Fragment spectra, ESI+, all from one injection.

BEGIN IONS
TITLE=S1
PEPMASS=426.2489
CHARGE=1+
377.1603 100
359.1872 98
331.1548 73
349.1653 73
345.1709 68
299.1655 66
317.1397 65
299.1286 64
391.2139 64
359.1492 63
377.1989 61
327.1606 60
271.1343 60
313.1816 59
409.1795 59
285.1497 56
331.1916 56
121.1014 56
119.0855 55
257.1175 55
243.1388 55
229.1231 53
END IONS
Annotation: Likely formula C22H32O7 ([M+NH4]+, ion C22H36NO7+). (p = 0.94). It comes off at 9.0 min.
Assigned peaks: 119.0855 = C9H11+; 121.1014 = C9H13+; 229.1231 = C15H17O2+; 331.1548 = C19H23O5+; 331.1916 = C20H27O4+; 345.1709 = C20H25O5+; 349.1653 = C19H25O6+

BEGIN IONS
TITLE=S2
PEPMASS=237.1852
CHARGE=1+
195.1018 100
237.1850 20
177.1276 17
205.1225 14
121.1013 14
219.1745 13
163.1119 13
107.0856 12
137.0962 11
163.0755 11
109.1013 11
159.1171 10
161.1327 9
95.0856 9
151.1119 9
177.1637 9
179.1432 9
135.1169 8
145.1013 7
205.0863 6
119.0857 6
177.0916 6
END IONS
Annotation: Composition C15H25O2+; not identified further. Some main peaks are unassigned, so the spectrum may be mixed. It comes off at 9.4 min.

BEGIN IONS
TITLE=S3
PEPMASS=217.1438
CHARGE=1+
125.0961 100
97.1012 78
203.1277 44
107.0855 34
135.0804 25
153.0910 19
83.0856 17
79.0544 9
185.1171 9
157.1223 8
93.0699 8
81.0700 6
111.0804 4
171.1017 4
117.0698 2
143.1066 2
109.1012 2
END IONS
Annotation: Likely Dimethyl azelate, COC(=O)CCCCCCCC(=O)OC (C11H20O4, [M+H]+). Likely class: Fatty Acyls. (p = 0.71). It comes off at 9.3 min.
Assigned peaks: 79.0544 = C6H7+; 81.0700 = C6H9+; 83.0856 = C6H11+; 93.0699 = C7H9+; 97.1012 = C7H13+; 107.0855 = C8H11+; 111.0804 = C7H11O+; 125.0961 = C8H13O+; 135.0804 = C9H11O+; 153.0910 = C9H13O2+; 157.1223 = C9H17O2+ from *CCCCCCCC(=O)OC; 171.1017 = C9H15O3+; 185.1171 = C10H17O3+; 203.1277 = C10H19O4+
Possible structures for C11H20O4 [M+H]+ (probability): Dimethyl azelate, COC(=O)CCCCCCCC(=O)OC 71%; 10-Methoxy-10-oxodecanoic acid, COC(=O)CCCCCCCCC(=O)O 4%; not listed 25%

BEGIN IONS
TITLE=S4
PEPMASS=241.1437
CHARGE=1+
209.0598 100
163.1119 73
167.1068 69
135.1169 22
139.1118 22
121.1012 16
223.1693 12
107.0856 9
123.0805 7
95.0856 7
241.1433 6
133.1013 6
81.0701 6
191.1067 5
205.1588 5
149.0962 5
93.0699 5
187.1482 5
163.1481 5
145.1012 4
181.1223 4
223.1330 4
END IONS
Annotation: Composition C13H21O4+; not identified further. (p = 1.00). It comes off at 9.4 min.
Assigned peaks: 81.0701 = C6H9+; 93.0699 = C7H9+; 95.0856 = C7H11+; 107.0856 = C8H11+; 121.1012 = C9H13+; 123.0805 = C8H11O+; 133.1013 = C10H13+; 135.1169 = C10H15+; 139.1118 = C9H15O+; 145.1012 = C11H13+; 149.0962 = C10H13O+; 163.1119 = C11H15O+; 163.1481 = C12H19+; 167.1068 = C10H15O2+; 181.1223 = C11H17O2+; 191.1067 = C12H15O2+; 241.1433 = C13H21O4+ (precursor)

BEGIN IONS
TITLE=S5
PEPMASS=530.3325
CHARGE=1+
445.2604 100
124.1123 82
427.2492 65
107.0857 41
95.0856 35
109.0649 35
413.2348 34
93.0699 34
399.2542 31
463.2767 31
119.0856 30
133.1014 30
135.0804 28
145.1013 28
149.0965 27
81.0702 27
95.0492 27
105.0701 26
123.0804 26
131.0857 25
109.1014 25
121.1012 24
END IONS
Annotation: Composition C27H48NO9+; not identified further. (p = 0.97). It comes off at 9.6 min.
Assigned peaks: 81.0702 = C6H9+; 93.0699 = C7H9+; 95.0492 = C6H7O+; 95.0856 = C7H11+; 105.0701 = C8H9+; 107.0857 = C8H11+; 109.0649 = C7H9O+; 109.1014 = C8H13+; 119.0856 = C9H11+; 121.1012 = C9H13+; 123.0804 = C8H11O+; 131.0857 = C10H11+; 133.1014 = C10H13+; 135.0804 = C9H11O+; 145.1013 = C11H13+; 149.0965 = C10H13O+; 399.2542 = C25H35O4+; 427.2492 = C26H35O5+

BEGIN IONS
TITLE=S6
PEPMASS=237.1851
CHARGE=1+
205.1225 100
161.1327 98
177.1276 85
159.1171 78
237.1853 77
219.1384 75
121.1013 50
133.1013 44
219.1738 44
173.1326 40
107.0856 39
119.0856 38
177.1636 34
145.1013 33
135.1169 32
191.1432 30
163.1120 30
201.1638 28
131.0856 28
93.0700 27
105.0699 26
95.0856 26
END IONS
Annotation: Composition C15H25O2+; not identified further. (p = 1.00). It comes off at 9.6 min.
Assigned peaks: 93.0700 = C7H9+; 95.0856 = C7H11+; 105.0699 = C8H9+; 107.0856 = C8H11+; 119.0856 = C9H11+; 121.1013 = C9H13+; 133.1013 = C10H13+; 135.1169 = C10H15+; 159.1171 = C12H15+; 161.1327 = C12H17+; 163.1120 = C11H15O+; 173.1326 = C13H17+; 177.1276 = C12H17O+; 177.1636 = C13H21+; 191.1432 = C13H19O+; 201.1638 = C15H21+; 219.1738 = C15H23O+; 237.1853 = C15H25O2+ (precursor)

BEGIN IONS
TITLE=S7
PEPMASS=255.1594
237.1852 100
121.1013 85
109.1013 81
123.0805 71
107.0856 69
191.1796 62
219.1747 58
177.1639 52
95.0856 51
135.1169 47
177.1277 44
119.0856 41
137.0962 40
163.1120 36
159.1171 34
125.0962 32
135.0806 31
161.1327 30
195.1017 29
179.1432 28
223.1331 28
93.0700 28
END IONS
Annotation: Likely formula C14H22O4 ([M+H]+, ion C14H23O4+). (p = 0.84). It comes off at 9.3 min.
Assigned peaks: 93.0700 = C7H9+; 95.0856 = C7H11+; 107.0856 = C8H11+; 109.1013 = C8H13+; 119.0856 = C9H11+; 121.1013 = C9H13+; 123.0805 = C8H11O+; 125.0962 = C8H13O+; 135.0806 = C9H11O+; 135.1169 = C10H15+; 137.0962 = C9H13O+; 159.1171 = C12H15+; 161.1327 = C12H17+; 163.1120 = C11H15O+; 177.1277 = C12H17O+; 177.1639 = C13H21+; 179.1432 = C12H19O+; 195.1017 = C11H15O3+; 223.1331 = C13H19O3+

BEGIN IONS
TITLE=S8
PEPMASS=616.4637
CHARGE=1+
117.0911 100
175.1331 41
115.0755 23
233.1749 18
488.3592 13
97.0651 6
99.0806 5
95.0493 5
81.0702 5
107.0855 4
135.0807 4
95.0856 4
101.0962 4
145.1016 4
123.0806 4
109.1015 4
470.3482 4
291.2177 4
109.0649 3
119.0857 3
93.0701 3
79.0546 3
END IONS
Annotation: [M+NH4]+ of C30H62O11; probably PPG (10), CC(O)COC(C)COC(C)COC(C)COC(C)COC(C)COC(C)COC(C)COC(C)COC(C)CO or a near isomer. Likely class: Organooxygen compounds. (p = 0.86). It comes off at 9.3 min.
Assigned peaks: 81.0702 = C6H9+; 95.0493 = C6H7O+; 95.0856 = C7H11+; 97.0651 = C6H9O+; 99.0806 = C6H11O+; 101.0962 = C6H13O+; 107.0855 = C8H11+; 115.0755 = C6H11O2+; 117.0911 = C6H13O2+; 135.0807 = C9H11O+; 175.1331 = C9H19O3+; 233.1749 = C12H25O4+
Possible structures for C30H62O11 [M+NH4]+ (probability): PPG (10), CC(O)COC(C)COC(C)COC(C)COC(C)COC(C)COC(C)COC(C)COC(C)COC(C)CO 22%; not listed 78%

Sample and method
Mass spectrometer: Q Exactive
Study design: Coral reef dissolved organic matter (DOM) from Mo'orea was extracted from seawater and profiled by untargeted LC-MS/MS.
This injection: method: Q Exactive LC-MS/MS, PPL extract; run type: standard
Study: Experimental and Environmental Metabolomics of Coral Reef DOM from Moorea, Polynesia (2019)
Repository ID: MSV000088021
